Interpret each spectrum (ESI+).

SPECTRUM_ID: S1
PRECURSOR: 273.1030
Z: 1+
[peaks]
100.076, 0.01
245.108, 0.01 <C17H13N2+>
273.103, 1.00 <precursor>
Annotation: C18H13N2O+; most likely C18H12N2O as [M+H]+. No structure assigned. This scan alone may not settle the call. RT = 9.3 min.
Candidates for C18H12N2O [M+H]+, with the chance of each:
  C#Cc1ccccc1NC(=O)c1ccc2ccccc2n1 (in silico), p=0.12
  other, p=0.88

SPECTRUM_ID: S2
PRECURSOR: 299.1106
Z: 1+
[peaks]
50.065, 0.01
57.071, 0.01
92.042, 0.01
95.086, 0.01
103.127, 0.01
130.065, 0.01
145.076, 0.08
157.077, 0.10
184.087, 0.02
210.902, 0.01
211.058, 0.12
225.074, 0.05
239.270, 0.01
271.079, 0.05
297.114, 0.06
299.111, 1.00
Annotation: Likely Triethyl citrate, CCOC(=O)CC(O)(CC(=O)OCC)C(=O)OCC (C12H20O7, [M+Na]+). RT = 9.3 min

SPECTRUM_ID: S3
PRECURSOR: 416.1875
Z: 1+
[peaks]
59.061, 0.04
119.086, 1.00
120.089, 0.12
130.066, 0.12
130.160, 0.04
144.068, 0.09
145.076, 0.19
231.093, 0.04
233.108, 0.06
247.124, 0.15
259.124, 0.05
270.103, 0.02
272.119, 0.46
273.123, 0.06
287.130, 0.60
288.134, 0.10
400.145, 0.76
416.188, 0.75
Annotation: Low-mass fragments fit 145.076 C9H9N2+, 130.066 C9H8N+, 119.086 C9H11+. RT = 9.8 min

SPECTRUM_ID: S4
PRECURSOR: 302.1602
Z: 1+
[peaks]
55.055, 0.04 <C4H7+>
56.050, 0.14 <C3H6N+>
58.066, 0.04 <C3H8N+>
67.055, 0.04 <C5H7+>
81.071, 0.04 <C6H9+>
83.050, 0.49 <C5H7O+>
84.045, 0.16 <C4H6NO+>
92.042, 0.05
107.086, 0.04 <C8H11+>
115.039, 0.08 <C5H7O3+>
122.109, 0.06
123.117, 1.00 <C9H15+>
125.096, 0.13 <C8H13O+>
145.076, 0.20
157.076, 0.22
158.079, 0.04
164.972, 0.04
184.088, 0.07
200.074, 0.04
254.843, 0.04
258.161, 0.05
270.103, 0.06
Annotation: The ion is C14H24NO6+. This scan alone may not settle the call. RT = 9.9 min

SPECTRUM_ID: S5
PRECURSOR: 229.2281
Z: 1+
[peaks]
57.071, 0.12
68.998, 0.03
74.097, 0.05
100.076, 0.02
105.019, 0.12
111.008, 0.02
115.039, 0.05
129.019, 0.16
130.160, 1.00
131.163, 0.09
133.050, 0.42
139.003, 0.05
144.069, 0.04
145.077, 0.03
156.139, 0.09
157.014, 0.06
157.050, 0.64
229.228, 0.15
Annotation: C13H29N2O+; most likely C13H28N2O as [M+H]+. No structure assigned. Much of the strong signal is not assigned to this ion. RT = 10.2 min

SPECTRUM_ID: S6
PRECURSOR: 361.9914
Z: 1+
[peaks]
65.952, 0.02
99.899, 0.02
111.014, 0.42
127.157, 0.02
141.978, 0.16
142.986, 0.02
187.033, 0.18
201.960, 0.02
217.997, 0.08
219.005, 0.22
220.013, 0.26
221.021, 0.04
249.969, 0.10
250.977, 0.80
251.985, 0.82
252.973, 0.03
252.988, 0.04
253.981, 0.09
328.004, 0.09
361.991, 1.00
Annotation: Formula candidates: C14H8N3O5S2+ 0.11. Neutral losses: H2S to 328.004. RT = 10.6 min

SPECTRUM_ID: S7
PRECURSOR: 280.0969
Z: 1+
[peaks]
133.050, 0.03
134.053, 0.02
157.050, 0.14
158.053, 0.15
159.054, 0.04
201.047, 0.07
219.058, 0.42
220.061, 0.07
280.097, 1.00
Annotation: Ion formula probably C18H16OP+. The selected precursor is its M+1 isotope peak. RT = 10.8 min

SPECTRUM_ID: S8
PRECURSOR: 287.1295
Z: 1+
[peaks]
143.061, 0.03 <C9H7N2+>
144.069, 0.32 <C9H8N2+•>
145.072, 0.04
186.222, 0.04
257.108, 0.03
258.111, 0.04
270.103, 0.64 <C18H12N3+>
271.111, 0.22 <C18H13N3+•>
272.114, 0.03
287.130, 1.00 <precursor>
Annotation: Ion formula probably C18H15N4+. RT = 11.4 min

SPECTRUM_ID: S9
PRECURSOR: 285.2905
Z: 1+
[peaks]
57.071, 0.16 <C4H9+>
71.087, 0.24 <C5H11+>
74.097, 0.19 <C4H12N+>
130.160, 0.04 <C8H20N+>
144.069, 0.08
146.060, 0.02
173.165, 0.03
186.222, 1.00 <C12H28N+>
187.226, 0.13
212.201, 0.02
257.108, 0.11
270.103, 0.14
271.111, 0.04
285.290, 0.17 <precursor>
Annotation: Ion formula probably C17H37N2O+. RT = 12.0 min.
Candidates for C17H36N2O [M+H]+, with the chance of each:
  CCCCCCCCN(CCCC)C(=O)NCCCC (in silico), p=0.14
  other, p=0.86

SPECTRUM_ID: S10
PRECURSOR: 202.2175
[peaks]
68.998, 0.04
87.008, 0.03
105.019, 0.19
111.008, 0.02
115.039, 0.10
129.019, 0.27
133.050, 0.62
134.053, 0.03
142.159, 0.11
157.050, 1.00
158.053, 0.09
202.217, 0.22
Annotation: Ion formula probably C12H28NO+. This spectrum alone may not be enough to confirm it. Much of the strong signal is not assigned to this ion. RT = 12.9 min

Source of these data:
Organism: Homo sapiens
MS platform: Q Exactive
Study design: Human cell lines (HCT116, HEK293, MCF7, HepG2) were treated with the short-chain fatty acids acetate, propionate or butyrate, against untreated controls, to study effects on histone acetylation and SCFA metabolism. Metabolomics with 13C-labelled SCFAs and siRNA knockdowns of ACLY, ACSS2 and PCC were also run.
Material: cultured cells
Treatment: Acetate
Time: 0.16 h
Data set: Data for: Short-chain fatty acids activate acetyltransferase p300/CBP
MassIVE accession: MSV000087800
